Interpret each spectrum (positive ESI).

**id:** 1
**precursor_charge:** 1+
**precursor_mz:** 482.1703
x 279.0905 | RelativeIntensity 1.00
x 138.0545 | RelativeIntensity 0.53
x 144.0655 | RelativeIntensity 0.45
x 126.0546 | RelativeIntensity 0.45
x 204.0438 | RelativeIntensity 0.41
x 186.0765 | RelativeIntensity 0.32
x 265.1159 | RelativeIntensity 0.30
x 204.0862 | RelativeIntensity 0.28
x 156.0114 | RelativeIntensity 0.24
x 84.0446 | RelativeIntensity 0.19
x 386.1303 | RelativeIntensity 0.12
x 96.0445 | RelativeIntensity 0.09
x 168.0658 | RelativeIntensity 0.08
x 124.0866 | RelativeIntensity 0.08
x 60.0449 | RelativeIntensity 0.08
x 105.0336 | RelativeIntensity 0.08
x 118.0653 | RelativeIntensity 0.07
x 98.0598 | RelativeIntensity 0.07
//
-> Tentatively CC(=O)NC1C(Nc2ccc(S(=O)(=O)Nc3nc(C)cc(C)n3)cc2)OC(CO)C(O)C1O or a related isomer (C20H27N5O7S, [M+H]+). (p = 0.52). Retention 1.4 min.
Chance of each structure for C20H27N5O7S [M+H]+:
- CC(=O)NC1C(Nc2ccc(S(=O)(=O)Nc3nc(C)cc(C)n3)cc2)OC(CO)C(O)C1O: 40%
- not listed: 60%
Annotated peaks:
- 279.0905 C12H15N4O2S+
- 204.0862 C8H14NO5+
- 168.0658 C8H10NO3+
- 156.0114 C6H6NO2S+
- 144.0655 C6H10NO3+
- 138.0545 C7H8NO2+
- 126.0546 C6H8NO2+
- 124.0866 C6H10N3+
- 118.0653 C8H8N+
- 105.0336 C7H5O+
- 98.0598 C5H8NO+
- 96.0445 C5H6NO+
- 84.0446 C4H6NO+
- 60.0449 C2H6NO+

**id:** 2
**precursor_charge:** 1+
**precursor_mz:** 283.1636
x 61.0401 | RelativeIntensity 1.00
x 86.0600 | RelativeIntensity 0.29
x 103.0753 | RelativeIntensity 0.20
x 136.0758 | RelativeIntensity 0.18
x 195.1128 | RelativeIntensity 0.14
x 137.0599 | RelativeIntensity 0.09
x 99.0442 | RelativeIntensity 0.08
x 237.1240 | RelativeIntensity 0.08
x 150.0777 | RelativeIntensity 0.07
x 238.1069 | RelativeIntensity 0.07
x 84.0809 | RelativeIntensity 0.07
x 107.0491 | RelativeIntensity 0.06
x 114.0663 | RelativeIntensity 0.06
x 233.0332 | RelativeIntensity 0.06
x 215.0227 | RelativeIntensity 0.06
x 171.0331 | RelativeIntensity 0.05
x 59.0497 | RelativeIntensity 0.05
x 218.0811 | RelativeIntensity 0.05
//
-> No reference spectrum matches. Candidate ion formulas, none certain: C14H23N2O4+, score 0.10. Low-mass fragments fit 137.0599 C8H9O2+, 136.0758 C8H10NO+, 107.0491 C7H7O+, 103.0753 C5H11O2+, 99.0442 C5H7O2+, 86.0600 C4H8NO+, 84.0809 C5H10N+, 59.0497 C3H7O+. Often a marker: 136.0758 (tyrosine immonium); isomers are possible. Retention 1.3 min.

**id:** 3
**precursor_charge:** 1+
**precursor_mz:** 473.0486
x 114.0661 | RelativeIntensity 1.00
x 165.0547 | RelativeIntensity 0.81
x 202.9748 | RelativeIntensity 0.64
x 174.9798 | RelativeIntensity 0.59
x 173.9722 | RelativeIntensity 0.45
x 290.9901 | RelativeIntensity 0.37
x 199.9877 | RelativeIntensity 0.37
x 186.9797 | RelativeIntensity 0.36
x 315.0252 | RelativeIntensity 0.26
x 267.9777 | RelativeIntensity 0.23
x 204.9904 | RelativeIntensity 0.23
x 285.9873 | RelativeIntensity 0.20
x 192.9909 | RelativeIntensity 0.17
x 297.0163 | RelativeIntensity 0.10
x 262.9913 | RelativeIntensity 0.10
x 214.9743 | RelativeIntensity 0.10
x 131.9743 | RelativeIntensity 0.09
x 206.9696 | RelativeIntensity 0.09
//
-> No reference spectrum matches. No formula scored well. Precursor loses C6H8O6 to 297.0163. Low-mass fragments fit 114.0661 C4H8N3O+. Retention 1.8 min.

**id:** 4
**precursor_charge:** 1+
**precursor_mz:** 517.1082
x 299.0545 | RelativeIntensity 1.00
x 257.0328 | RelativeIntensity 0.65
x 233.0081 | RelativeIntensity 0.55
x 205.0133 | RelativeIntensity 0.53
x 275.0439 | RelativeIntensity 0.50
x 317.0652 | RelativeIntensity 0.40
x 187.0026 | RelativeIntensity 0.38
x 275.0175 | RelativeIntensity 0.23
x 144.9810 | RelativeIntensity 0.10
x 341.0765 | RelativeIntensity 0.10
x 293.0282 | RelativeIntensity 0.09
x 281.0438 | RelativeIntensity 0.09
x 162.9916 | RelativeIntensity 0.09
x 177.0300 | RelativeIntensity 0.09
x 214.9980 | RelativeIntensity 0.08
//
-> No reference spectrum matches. Candidate ion formulas, none certain: C15H27N4O12P2+, score 0.46. Retention 1.8 min.

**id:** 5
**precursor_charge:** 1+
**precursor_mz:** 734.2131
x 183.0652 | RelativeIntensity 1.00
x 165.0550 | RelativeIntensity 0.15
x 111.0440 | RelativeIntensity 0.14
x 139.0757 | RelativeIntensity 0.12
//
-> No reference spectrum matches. No formula scored well. Low-mass fragments fit 139.0757 C8H11O2+, 111.0440 C6H7O2+. Retention 1.2 min.

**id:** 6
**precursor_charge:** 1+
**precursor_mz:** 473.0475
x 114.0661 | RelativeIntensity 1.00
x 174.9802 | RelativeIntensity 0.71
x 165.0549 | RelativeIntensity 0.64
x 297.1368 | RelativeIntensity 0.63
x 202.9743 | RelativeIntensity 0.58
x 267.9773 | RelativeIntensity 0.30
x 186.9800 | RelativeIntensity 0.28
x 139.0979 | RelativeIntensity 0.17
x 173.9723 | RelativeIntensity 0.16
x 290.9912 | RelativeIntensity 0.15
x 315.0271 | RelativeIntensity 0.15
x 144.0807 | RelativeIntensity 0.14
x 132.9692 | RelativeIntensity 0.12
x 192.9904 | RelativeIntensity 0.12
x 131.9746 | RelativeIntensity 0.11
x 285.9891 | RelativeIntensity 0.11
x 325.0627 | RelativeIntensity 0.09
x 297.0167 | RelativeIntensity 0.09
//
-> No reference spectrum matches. No formula scored well. Low-mass fragments fit 144.0807 C10H10N+, 139.0979 C6H11N4+, 114.0661 C4H8N3O+. Retention 1.3 min.

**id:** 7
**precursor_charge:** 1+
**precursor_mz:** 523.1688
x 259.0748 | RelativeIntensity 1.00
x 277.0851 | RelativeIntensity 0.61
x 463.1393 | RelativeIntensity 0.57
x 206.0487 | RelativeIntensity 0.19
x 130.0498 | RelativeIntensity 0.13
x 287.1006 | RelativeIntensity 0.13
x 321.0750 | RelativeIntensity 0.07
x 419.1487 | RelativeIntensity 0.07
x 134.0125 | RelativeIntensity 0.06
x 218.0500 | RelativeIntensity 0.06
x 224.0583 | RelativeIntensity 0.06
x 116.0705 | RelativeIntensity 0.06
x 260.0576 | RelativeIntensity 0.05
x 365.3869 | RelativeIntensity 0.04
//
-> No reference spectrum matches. No formula scored well. Low-mass fragments fit 130.0498 C5H8NO3+, 116.0705 C5H10NO2+. Retention 1.7 min.

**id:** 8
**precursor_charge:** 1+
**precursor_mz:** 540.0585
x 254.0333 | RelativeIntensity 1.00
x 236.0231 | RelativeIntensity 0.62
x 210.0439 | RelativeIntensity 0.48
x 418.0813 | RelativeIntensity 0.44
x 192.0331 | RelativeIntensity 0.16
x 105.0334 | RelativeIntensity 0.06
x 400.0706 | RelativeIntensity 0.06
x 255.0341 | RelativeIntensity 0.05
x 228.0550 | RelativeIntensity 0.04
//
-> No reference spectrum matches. Candidate ion formulas, none certain: C25H21Cl2NNaO7+, score 0.19. Retention 1.4 min.

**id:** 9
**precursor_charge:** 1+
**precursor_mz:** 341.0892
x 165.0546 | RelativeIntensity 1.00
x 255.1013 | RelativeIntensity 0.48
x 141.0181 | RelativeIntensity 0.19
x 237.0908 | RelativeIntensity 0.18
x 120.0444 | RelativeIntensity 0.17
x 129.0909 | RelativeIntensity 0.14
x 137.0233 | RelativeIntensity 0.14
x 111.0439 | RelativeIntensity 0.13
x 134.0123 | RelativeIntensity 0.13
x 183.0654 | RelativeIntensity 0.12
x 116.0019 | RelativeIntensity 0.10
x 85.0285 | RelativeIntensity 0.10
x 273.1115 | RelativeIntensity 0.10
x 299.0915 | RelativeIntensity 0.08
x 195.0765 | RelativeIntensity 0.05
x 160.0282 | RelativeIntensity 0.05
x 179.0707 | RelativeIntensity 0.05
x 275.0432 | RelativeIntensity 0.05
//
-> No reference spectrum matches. No formula scored well. Low-mass fragments fit 129.0909 C7H13O2+, 111.0439 C6H7O2+, 85.0285 C4H5O2+. Retention 1.8 min.

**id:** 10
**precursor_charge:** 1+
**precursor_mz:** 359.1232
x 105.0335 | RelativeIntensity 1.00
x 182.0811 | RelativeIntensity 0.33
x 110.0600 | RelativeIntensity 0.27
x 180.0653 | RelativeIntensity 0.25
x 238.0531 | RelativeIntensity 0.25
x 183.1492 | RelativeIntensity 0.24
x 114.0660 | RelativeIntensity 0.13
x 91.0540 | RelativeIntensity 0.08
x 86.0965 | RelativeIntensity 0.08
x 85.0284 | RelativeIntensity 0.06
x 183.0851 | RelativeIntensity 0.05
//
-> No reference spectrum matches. Candidate ion formulas, none certain: C18H19N2O6+, score 0.76. The first would be C18H18N2O6 as [M+H]+. Under C18H19N2O6+: assigned ions: 182.0811 C9H12NO3+, 180.0653 C9H10NO3+, 110.0600 C6H8NO+, 105.0335 C7H5O+, 91.0540 C7H7+, 86.0965 C5H12N+, 85.0284 C4H5O2+. Retention 1.4 min.

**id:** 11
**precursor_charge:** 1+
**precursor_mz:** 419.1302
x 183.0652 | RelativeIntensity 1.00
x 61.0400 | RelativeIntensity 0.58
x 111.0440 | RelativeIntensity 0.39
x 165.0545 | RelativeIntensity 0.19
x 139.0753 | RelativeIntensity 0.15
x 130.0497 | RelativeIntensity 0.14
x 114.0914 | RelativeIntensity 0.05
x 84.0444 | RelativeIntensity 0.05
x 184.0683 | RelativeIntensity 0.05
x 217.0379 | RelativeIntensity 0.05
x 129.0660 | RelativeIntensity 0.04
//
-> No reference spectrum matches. No formula scored well. Low-mass fragments fit 130.0497 C5H8NO3+, 114.0914 C6H12NO+, 111.0440 C6H7O2+, 84.0444 C4H6NO+. Retention 1.7 min.

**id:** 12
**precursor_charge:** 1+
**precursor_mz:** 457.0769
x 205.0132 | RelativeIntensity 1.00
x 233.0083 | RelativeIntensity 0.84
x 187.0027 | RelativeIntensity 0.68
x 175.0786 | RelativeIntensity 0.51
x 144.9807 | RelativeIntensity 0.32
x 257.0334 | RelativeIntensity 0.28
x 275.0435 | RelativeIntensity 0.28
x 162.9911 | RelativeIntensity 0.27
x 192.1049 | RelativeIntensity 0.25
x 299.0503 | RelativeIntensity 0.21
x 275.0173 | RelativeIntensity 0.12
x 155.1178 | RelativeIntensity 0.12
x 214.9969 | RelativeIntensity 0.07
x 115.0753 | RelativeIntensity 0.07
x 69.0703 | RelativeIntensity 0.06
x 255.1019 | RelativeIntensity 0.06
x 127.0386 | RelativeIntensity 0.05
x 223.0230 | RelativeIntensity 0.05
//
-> Reads as metal adduct ion. (p = 0.59). Retention 1.8 min.

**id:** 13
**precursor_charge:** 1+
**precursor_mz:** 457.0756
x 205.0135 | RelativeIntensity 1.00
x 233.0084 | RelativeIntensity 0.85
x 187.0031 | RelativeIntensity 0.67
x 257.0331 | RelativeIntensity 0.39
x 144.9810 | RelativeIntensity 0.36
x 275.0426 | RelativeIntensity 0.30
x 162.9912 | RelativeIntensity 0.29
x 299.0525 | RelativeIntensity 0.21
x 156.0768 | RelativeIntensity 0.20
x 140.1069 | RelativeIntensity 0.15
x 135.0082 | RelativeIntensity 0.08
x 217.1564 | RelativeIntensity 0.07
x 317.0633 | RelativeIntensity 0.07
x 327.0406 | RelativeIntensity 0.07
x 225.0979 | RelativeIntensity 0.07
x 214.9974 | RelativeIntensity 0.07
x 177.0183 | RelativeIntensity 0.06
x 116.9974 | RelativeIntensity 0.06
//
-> Reads as metal adduct ion. (p = 0.59). Retention 1.2 min.

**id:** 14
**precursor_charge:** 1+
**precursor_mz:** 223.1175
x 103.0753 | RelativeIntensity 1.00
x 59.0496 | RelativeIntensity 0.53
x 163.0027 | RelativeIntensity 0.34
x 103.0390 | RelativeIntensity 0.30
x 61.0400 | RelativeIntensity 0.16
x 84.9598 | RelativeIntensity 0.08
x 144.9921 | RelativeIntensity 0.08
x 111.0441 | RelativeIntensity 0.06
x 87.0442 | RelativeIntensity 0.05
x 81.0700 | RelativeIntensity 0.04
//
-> Likely formula C9H18O6 ([M+H]+, ion C9H19O6+). (p = 0.85). Retention 1.2 min.
Chance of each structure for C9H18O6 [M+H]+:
- 2-[2-(2-methoxyethoxy)ethoxy]ethyl methyl carbonate, COCCOCCOCCOC(=O)OC: 9%
- 2-(2-methoxyethoxy)ethyl 2-methoxyethyl carbonate, COCCOCCOC(=O)OCCOC: 6%
- not listed: 85%
Annotated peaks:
- 111.0441 C6H7O2+
- 103.0753 C5H11O2+
- 103.0390 C4H7O3+
- 87.0442 C4H7O2+
- 81.0700 C6H9+
- 59.0496 C3H7O+

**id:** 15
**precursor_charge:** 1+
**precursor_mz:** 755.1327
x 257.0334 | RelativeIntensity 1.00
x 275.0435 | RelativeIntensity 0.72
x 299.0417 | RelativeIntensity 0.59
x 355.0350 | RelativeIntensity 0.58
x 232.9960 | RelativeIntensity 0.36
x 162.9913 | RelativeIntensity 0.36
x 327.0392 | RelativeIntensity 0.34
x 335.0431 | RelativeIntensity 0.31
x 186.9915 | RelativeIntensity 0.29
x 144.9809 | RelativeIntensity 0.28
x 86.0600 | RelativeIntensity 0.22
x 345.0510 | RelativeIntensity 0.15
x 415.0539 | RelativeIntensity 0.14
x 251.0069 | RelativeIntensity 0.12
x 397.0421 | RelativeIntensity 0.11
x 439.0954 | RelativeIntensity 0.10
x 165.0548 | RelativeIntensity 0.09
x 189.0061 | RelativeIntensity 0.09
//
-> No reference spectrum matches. No formula scored well. Low-mass fragments fit 86.0600 C4H8NO+. Retention 1.2 min.

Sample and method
Organism: Homo sapiens
Acquired on: Q Exactive
Sample: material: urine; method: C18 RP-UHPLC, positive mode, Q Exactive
Project: IIN - Seed Urine Data
Tags: Urine, Diabetes, Human
